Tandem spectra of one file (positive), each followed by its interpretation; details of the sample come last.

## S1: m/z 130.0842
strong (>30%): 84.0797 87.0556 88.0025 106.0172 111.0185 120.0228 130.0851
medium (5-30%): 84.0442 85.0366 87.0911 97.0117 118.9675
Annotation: Neutral losses: CH2O2 to 84.0797. Observed at 763 s.

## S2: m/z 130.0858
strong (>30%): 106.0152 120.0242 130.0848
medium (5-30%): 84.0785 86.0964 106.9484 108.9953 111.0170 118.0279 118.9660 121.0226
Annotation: C6H12NO2+; most likely C6H11NO2 as [M+H]+. No structure assigned. Observed at 701 s.

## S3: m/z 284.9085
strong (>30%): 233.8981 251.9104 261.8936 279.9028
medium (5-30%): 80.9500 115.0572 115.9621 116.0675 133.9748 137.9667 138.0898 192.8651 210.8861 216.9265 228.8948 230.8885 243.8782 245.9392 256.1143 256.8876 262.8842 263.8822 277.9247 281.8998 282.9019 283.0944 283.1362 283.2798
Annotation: Reads as inorganic or metal-containing ion. This scan alone may not settle the call. Observed at 791 s.

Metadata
Instrument: maXis 4G
Run type: blank
Title: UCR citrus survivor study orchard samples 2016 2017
